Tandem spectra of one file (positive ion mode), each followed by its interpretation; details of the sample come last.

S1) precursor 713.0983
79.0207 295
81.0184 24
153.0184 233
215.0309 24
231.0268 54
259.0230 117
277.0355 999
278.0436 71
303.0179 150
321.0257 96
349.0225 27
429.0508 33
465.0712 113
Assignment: C32H25O19+; most likely C32H24O19 as [M+H]+. No structure assigned. RT 111 s.
Peaks:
- 321.0257 C14H9O9+
- 303.0179 C7H11O13+
- 277.0355 C13H9O7+
- 259.0230 C13H7O6+
- 231.0268 C12H7O5+
- 153.0184 C7H5O4+
Structure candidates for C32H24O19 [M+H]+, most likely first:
- O=C(OC1C(O)C(C(=O)c2ccco2)OC2COC(=O)c3cc(O)c(O)c(O)c3-c3c(cc(O)c(O)c3O)C(=O)OC21)c1cc(O)c(O)c(O)c1 0.15
- something else 0.85

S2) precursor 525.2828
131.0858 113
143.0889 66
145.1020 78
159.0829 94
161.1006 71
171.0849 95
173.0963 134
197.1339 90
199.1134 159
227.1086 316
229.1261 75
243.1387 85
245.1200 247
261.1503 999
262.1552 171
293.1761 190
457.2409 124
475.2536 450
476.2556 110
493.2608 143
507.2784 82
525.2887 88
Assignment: Tentative composition C31H41O7+. RT 205 s.
Peaks:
- 525.2887 C31H41O7+ precursor
- 507.2784 C31H39O6+ (loss of H2O)
- 493.2608 C30H37O6+ (loss of CH4O)
- 475.2536 C30H35O5+ (loss of CH6O2)
- 457.2409 C30H33O4+ (loss of CH8O3)
- 293.1761 C17H25O4+
- 261.1503 C16H21O3+
- 245.1200 C15H17O3+
- 243.1387 C16H19O2+
- 227.1086 C15H15O2+
- 199.1134 C14H15O+
- 197.1339 C15H17+
- 173.0963 C12H13O+
- 145.1020 C11H13+
- 131.0858 C10H11+
Structure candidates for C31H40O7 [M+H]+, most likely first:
- COC1(C)C2=C(CC(C)(CO)C2)C(=O)C2(CCc3c(CCO)c(C)c4c(c3O2)CC(C)(C(=O)O)C4)C12CC2 (in silico) 0.18
- something else 0.82

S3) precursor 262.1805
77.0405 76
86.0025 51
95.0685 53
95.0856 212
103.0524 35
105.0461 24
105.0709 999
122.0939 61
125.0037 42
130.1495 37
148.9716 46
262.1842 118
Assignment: Tentative composition C16H24NO2+. RT 169 s.
Peaks:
- 105.0709 C8H9+
- 95.0856 C7H11+

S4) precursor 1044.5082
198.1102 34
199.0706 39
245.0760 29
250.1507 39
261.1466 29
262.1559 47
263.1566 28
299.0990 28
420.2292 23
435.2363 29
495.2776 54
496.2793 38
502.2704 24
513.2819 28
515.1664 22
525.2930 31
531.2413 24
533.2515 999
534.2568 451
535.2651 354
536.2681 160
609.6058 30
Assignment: Tentative composition C56H74N3O16+. This ion alone may not settle the call. Much of the strong signal is not assigned to this ion. RT 197 s.

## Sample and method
Acquired on: Maxis II HD Bruker q-TOF
Preparation in this study: Pooled pure compounds per plate column, analysed by LC-ESI-MS/MS on a Maxis II HD Bruker q-TOF in positive mode with one LC method.
Sample: run type: standard
Dataset: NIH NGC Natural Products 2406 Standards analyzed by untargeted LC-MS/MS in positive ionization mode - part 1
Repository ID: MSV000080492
